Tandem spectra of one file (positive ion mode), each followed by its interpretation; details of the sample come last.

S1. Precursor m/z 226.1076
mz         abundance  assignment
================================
81.0705    77.20      C6H9+ (loss of C5H7NO4)
85.0654    45.36      C5H9O+ (loss of C6H7NO3)
86.0970    64.84      C5H12N+ (loss of C6H4O4)
88.1126    66.26
95.0860    70.07      C7H11+ (loss of C4H5NO4)
97.0653    52.34      C6H9O+ (loss of C5H7NO3)
100.0397   71.44      C4H6NO2+ (loss of C7H10O2)
115.0393   66.16      C5H7O3+ (loss of C6H9NO)
123.0807   100.00     C8H11O+ (loss of C3H5NO3)
141.0910   91.80      C8H13O2+ (loss of C3H3NO2)
144.0656   45.26      C6H10NO3+ (loss of C5H6O)
168.1019   43.09      C9H14NO2+ (loss of C2H2O2)
192.0655   80.08      C10H10NO3+ (loss of CH6O)
210.1852   99.71
Assignment: Best ion formula, uncertain: C11H16NO4+. (p = 0.84). Retention 9.6 min.

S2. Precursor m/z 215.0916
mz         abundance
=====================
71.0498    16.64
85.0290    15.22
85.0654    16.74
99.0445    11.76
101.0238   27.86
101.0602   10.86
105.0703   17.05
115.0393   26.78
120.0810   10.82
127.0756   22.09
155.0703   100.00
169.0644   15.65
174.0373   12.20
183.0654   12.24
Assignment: Formula candidates: C10H15O5+, score 0.83. The first would be C10H14O5 as [M+H]+. If C10H15O5+: peaks explained: 183.0654 C9H11O4+, 155.0703 C8H11O3+, 127.0756 C7H11O2+, 115.0393 C5H7O3+, 105.0703 C8H9+, 101.0602 C5H9O2+, 101.0238 C4H5O3+, 99.0445 C5H7O2+, 85.0654 C5H9O+, 85.0290 C4H5O2+, 71.0498 C4H7O+. Precursor loses CH4O to 183.0654, C2H4O2 to 155.0703. Retention 9.8 min.

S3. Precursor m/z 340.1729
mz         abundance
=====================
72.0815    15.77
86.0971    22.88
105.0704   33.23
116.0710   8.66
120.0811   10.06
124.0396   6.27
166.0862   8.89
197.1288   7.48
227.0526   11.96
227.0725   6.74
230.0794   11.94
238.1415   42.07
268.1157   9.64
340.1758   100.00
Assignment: Low-mass fragments fit 124.0396 C6H6NO2+, 120.0811 C8H10N+, 116.0710 C5H10NO2+, 105.0704 C8H9+, 86.0971 C5H12N+, 72.0815 C4H10N+. Possible markers: 120.0811 (phenylalanine immonium), 86.0971 (leucine or isoleucine immonium). Retention 9.5 min.

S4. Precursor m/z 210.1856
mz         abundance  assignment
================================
70.0658    22.45      C4H8N+ (loss of C9H16O)
71.0862    42.97      C5H11+ (loss of C8H13NO)
81.0705    24.27      C6H9+ (loss of C7H15NO)
88.1126    44.58      C5H14N+ (loss of C8H10O)
95.0860    24.34      C7H11+ (loss of C6H13NO)
97.1017    52.29      C7H13+ (loss of C6H11NO)
108.0812   57.47      C7H10N+ (loss of C6H14O)
136.0757   28.76
150.0913   27.73
150.1107   21.20
164.0694   14.29
164.1067   29.64
182.1177   20.20
210.1852   100.00     precursor
Assignment: Ion C13H24NO+, likely [M+H]+ of C13H23NO; structure open. (p = 0.78). Retention 9.7 min.

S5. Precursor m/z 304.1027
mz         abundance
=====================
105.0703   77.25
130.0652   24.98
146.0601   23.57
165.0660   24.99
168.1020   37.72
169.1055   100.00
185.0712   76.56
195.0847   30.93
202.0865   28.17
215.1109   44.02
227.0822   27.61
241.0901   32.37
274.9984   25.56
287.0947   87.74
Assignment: Not annotated. Retention 9.9 min.

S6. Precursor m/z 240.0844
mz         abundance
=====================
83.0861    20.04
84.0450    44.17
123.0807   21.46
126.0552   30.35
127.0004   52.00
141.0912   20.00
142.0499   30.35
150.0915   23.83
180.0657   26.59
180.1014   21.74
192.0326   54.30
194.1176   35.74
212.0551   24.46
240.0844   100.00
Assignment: Low-mass fragments fit 142.0499 C6H8NO3+, 141.0912 C8H13O2+, 126.0552 C6H8NO2+, 84.0450 C4H6NO+, 83.0861 C6H11+. Possible markers: 84.0450 (glutamate or glutamine fragment). Retention 9.7 min.

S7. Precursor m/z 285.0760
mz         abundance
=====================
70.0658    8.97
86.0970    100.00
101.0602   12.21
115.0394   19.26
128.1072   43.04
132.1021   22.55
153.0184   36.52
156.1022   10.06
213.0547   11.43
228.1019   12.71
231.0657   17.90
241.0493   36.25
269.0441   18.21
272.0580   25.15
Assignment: Low-mass fragments fit 156.1022 C8H14NO2+, 132.1021 C6H14NO2+, 128.1072 C7H14NO+, 115.0394 C5H7O3+, 101.0602 C5H9O2+, 86.0970 C5H12N+, 70.0658 C4H8N+. Possible markers: 86.0970 (leucine or isoleucine immonium). Retention 9.6 min.

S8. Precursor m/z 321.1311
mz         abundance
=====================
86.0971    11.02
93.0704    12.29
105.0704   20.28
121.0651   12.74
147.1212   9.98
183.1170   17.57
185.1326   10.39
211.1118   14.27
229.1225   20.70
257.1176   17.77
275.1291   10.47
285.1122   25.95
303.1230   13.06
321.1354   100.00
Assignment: Low-mass fragments fit 121.0651 C8H9O+, 105.0704 C8H9+, 93.0704 C7H9+, 86.0971 C5H12N+. Possible markers: 86.0971 (leucine or isoleucine immonium). Retention 9.5 min.

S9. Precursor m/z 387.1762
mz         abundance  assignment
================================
72.0815    7.60       C4H10N+
84.0450    82.52      C4H6NO+
86.0970    32.86      C5H12N+
105.0703   13.18      C8H9+
116.0346   11.69      C4H6NO3+
116.0709   82.86      C5H10NO2+
128.0344   7.46       C5H6NO3+
144.0656   71.09      C6H10NO3+
158.0812   17.66      C7H12NO3+
159.0653   12.18      C7H11O4+
176.0919   100.00     C7H14NO4+
181.0496   27.10      C9H9O4+
184.0970   49.95      C9H14NO3+
185.0422   21.07
Assignment: Best ion formula, uncertain: C17H27N2O8+. (p = 0.56). Retention 9.8 min.

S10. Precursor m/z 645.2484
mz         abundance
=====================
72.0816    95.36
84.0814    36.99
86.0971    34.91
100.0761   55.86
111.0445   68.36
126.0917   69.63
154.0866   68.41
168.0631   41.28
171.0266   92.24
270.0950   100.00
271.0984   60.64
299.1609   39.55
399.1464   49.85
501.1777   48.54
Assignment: Low-mass fragments fit 154.0866 C8H12NO2+, 126.0917 C7H12NO+, 111.0445 C6H7O2+, 100.0761 C5H10NO+, 86.0971 C5H12N+, 84.0814 C5H10N+. Possible markers: 86.0971 (leucine or isoleucine immonium), 84.0814 (lysine or pipecolate immonium). Retention 9.5 min.

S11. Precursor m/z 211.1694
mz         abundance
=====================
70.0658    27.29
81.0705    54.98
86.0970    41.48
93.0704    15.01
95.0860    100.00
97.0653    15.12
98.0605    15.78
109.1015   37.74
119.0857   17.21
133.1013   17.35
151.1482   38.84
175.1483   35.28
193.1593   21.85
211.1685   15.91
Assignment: Precursor loses H2O to 193.1593, 2 H2O to 175.1483, C2H4O2 to 151.1482. Low-mass fragments fit 151.1482 C11H19+, 109.1015 C8H13+, 97.0653 C6H9O+, 95.0860 C7H11+, 93.0704 C7H9+, 81.0705 C6H9+. Retention 9.7 min.

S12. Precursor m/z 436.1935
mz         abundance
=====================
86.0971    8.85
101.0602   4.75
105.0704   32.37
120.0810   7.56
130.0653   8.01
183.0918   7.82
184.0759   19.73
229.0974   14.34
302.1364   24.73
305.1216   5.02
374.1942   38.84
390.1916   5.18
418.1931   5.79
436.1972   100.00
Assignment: Formula candidates: C17H30N3O10+, score 0.33; C18H34N3O5S2+, score 0.14. Low-mass fragments fit 130.0653 C9H8N+, 120.0810 C8H10N+, 105.0704 C8H9+, 101.0602 C5H9O2+, 86.0971 C5H12N+. Possible markers: 130.0653 (indole methylene), 120.0810 (phenylalanine immonium). Retention 9.8 min.

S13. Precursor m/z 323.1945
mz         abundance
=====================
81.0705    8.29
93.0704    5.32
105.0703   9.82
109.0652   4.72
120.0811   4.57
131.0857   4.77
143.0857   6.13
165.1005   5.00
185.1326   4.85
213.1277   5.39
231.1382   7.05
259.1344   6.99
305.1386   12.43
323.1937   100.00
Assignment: Low-mass fragments fit 120.0811 C8H10N+, 109.0652 C7H9O+, 105.0703 C8H9+, 93.0704 C7H9+, 81.0705 C6H9+. Possible markers: 120.0811 (phenylalanine immonium). Retention 9.9 min.

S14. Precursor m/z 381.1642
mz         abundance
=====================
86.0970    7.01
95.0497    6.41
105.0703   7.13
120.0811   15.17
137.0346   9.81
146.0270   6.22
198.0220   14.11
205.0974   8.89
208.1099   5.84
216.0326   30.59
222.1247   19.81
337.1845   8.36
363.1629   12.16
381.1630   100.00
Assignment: Low-mass fragments fit 120.0811 C8H10N+, 105.0703 C8H9+, 95.0497 C6H7O+, 86.0970 C5H12N+. Possible markers: 120.0811 (phenylalanine immonium), 86.0970 (leucine or isoleucine immonium). Retention 9.7 min.

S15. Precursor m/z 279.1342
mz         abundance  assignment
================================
84.0450    41.75      C4H6NO+ (loss of C10H13NO3)
91.0548    58.84      C7H7+ (loss of C7H12N2O4)
105.0703   55.71      C8H9+ (loss of C6H10N2O4)
115.0393   83.79      C5H7O3+ (loss of C9H12N2O)
116.0710   42.68      C5H10NO2+ (loss of C9H9NO2)
120.0811   100.00     C8H10N+ (loss of C6H9NO4)
121.0651   48.49      C8H9O+ (loss of C6H10N2O3)
129.0184   39.38      C5H5O4+ (loss of C9H14N2)
130.0501   66.21      C5H8NO3+ (loss of C9H11NO)
202.0863   36.13      C12H12NO2+ (loss of C2H7NO2)
206.1374   52.88
219.0563   44.73
220.0604   97.75      C11H10NO4+ (loss of C3H9N)
234.1326   84.77
Assignment: Best ion formula, uncertain: C14H19N2O4+. This spectrum alone may not be enough to confirm it. (p = 0.69). Retention 9.8 min.
Structure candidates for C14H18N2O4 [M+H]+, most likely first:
  tyrosyl-proline, NC(Cc1ccc(O)cc1)C(=O)N1CCCC1C(=O)O (21%)
  not listed (79%)

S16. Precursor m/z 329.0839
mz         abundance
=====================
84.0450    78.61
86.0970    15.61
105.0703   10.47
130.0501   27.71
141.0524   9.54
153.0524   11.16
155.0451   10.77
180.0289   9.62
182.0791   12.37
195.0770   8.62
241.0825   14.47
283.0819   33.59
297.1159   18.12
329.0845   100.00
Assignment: Precursor loses C6H8O6 to 153.0524. Low-mass fragments fit 155.0451 C6H7N2O3+, 130.0501 C5H8NO3+, 105.0703 C8H9+, 86.0970 C5H12N+, 84.0450 C4H6NO+. Possible markers: 86.0970 (leucine or isoleucine immonium), 84.0450 (glutamate or glutamine fragment). Retention 9.9 min.

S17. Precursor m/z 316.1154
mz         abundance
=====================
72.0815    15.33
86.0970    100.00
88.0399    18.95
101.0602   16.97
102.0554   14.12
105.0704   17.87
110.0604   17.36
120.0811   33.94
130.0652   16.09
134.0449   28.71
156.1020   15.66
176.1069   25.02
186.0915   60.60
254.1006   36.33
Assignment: Low-mass fragments fit 156.1020 C8H14NO2+, 130.0652 C9H8N+, 120.0811 C8H10N+, 110.0604 C6H8NO+, 105.0704 C8H9+, 102.0554 C4H8NO2+, 101.0602 C5H9O2+, 88.0399 C3H6NO2+, 86.0970 C5H12N+. Possible markers: 130.0652 (indole methylene), 120.0811 (phenylalanine immonium), 86.0970 (leucine or isoleucine immonium). Retention 9.7 min.

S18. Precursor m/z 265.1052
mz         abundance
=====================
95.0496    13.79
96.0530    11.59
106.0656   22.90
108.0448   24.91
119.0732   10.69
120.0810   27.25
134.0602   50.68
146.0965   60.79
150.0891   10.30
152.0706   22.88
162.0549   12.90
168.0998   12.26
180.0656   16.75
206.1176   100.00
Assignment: Low-mass fragments fit 146.0965 C10H12N+, 120.0810 C8H10N+, 108.0448 C6H6NO+, 106.0656 C7H8N+, 95.0496 C6H7O+. Possible markers: 120.0810 (phenylalanine immonium). Retention 9.5 min.

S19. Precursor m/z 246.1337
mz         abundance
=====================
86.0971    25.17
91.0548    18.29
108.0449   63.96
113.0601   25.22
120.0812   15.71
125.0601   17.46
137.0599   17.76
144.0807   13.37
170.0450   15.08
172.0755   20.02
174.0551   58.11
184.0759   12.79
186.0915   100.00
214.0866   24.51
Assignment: Best ion formula, uncertain: C11H20NO5+. Retention 9.8 min.

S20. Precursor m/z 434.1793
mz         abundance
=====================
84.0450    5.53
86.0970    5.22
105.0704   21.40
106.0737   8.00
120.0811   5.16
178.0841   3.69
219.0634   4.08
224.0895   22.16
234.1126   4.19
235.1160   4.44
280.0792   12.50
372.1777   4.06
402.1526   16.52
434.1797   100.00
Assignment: Precursor loses CH4O to 402.1526. Low-mass fragments fit 120.0811 C8H10N+, 105.0704 C8H9+, 86.0970 C5H12N+, 84.0450 C4H6NO+. Possible markers: 120.0811 (phenylalanine immonium), 86.0970 (leucine or isoleucine immonium), 84.0450 (glutamate or glutamine fragment). Retention 9.6 min.

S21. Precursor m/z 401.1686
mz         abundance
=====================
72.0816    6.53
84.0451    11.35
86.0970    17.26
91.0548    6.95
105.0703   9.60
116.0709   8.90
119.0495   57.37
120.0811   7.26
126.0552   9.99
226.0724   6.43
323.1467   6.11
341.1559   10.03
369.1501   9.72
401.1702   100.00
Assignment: Low-mass fragments fit 126.0552 C6H8NO2+, 120.0811 C8H10N+, 116.0709 C5H10NO2+, 105.0703 C8H9+, 91.0548 C7H7+, 86.0970 C5H12N+, 84.0451 C4H6NO+. Possible markers: 86.0970 (leucine or isoleucine immonium), 84.0451 (glutamate or glutamine fragment). Retention 9.8 min.

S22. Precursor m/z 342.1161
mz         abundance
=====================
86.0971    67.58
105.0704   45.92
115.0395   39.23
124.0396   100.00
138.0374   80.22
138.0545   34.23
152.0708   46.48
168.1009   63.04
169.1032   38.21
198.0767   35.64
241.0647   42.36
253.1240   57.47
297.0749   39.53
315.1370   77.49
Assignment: Low-mass fragments fit 152.0708 C8H10NO2+, 124.0396 C6H6NO2+, 115.0395 C5H7O3+, 105.0704 C8H9+, 86.0971 C5H12N+. Possible markers: 86.0971 (leucine or isoleucine immonium). Retention 9.5 min.

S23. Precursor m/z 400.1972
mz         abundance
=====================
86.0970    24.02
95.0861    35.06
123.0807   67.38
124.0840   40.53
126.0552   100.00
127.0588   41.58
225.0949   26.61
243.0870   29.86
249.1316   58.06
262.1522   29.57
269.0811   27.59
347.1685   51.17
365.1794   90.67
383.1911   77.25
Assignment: Best ion formula, uncertain: C19H30NO8+. This ion alone may not settle the call. Retention 9.5 min.

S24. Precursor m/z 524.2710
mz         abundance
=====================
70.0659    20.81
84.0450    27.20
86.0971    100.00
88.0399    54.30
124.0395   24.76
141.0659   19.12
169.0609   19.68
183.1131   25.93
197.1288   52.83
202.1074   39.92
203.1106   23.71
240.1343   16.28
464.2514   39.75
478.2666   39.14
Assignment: Formula candidates: C24H38N5O8+, score 0.09. Precursor loses CH2O2 to 478.2666, C2H4O2 to 464.2514. Low-mass fragments fit 169.0609 C7H9N2O3+, 141.0659 C6H9N2O2+, 124.0395 C6H6NO2+, 88.0399 C3H6NO2+, 86.0971 C5H12N+, 84.0450 C4H6NO+. Possible markers: 86.0971 (leucine or isoleucine immonium), 84.0450 (glutamate or glutamine fragment). Retention 9.5 min.

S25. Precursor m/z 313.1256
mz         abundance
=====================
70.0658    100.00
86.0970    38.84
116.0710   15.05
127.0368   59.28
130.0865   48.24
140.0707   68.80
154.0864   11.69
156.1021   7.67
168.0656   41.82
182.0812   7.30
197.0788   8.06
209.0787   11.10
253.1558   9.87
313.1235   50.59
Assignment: Low-mass fragments fit 168.0656 C8H10NO3+, 156.1021 C8H14NO2+, 154.0864 C8H12NO2+, 140.0707 C7H10NO2+, 130.0865 C6H12NO2+, 116.0710 C5H10NO2+, 86.0970 C5H12N+, 70.0658 C4H8N+. Possible markers: 86.0970 (leucine or isoleucine immonium), 70.0658 (proline immonium). Retention 9.7 min.

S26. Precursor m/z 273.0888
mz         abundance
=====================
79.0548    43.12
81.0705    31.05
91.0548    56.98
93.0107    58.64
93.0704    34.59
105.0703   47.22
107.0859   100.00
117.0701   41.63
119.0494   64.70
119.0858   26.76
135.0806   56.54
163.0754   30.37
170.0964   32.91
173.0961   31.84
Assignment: Low-mass fragments fit 170.0964 C12H12N+, 135.0806 C9H11O+, 119.0858 C9H11+, 117.0701 C9H9+, 107.0859 C8H11+, 105.0703 C8H9+, 93.0704 C7H9+, 91.0548 C7H7+, 81.0705 C6H9+, 79.0548 C6H7+. Possible markers: 91.0548 (benzyl or tropylium). Retention 9.6 min.

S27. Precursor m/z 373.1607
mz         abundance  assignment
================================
86.0970    100.00     C5H12N+
130.0653   31.71      C9H8N+
143.0339   56.64      C6H7O4+
150.0186   9.65       C7H4NO3+
154.0499   8.87       C7H8NO3+
164.0342   34.01      C8H6NO3+
172.0605   25.61      C7H10NO4+
174.0397   17.65      C6H8NO5+ (loss of C10H17NO3)
182.0448   28.12      C8H8NO4+ (loss of C8H17NO4)
200.0553   38.75      C8H10NO5+ (loss of C8H15NO3)
218.0659   17.74      C8H12NO6+ (loss of C8H13NO2)
228.0502   16.67      C9H10NO6+ (loss of C7H15NO2)
263.1026   5.86       C13H15N2O4+ (loss of C3H10O4)
313.1400   71.34      C14H21N2O6+ (loss of C2H4O2)
Assignment: Best ion formula, uncertain: C16H25N2O8+. (p = 0.70). Retention 9.5 min.

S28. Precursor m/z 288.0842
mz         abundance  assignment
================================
72.0815    9.97       C4H10N+
85.0290    4.72       C4H5O2+
86.0971    48.61      C5H12N+
87.0447    4.85       C4H7O2+
100.0398   5.87       C4H6NO2+ (loss of C9H9NaO3)
115.0393   20.75      C5H7O3+ (loss of C8H8NNaO2)
146.1177   6.07
156.0116   7.26
168.1022   6.37       C9H14NO2+ (loss of C4HNaO3)
196.0969   16.65      C10H14NO3+ (loss of C3HNaO2)
214.0869   4.74       C13H12NO2+ (loss of H3NaO3)
228.1025   6.45
228.1235   10.21
288.0847   100.00     precursor
Assignment: Best ion formula, uncertain: C13H15NNaO5+. (p = 0.60). Retention 9.8 min.

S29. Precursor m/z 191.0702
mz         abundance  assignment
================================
81.0705    8.77
91.0548    33.11      C7H7+ (loss of C4H4O3)
93.0704    9.48       C7H9+ (loss of C4H2O3)
105.0703   39.62      C8H9+ (loss of C3H2O3)
119.0858   26.39      C9H11+ (loss of C2O3)
121.0287   17.66      C7H5O2+ (loss of C4H6O)
131.0857   10.21
133.0652   9.16       C9H9O+ (loss of C2H2O2)
133.1013   100.00
137.0598   19.98      C8H9O2+ (loss of C3H2O)
147.1169   27.83
161.0234   8.90       C9H5O3+ (loss of C2H6)
165.0548   9.48       C9H9O3+ (loss of C2H2)
175.1118   10.85
Assignment: Composition C11H11O3+; not identified further. (p = 1.00). Retention 9.8 min.

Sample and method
Species named by the depositors: Streptomyces
Mass spectrometer: Q Exactive
Genotype: wild type
Extract: methanol
Project: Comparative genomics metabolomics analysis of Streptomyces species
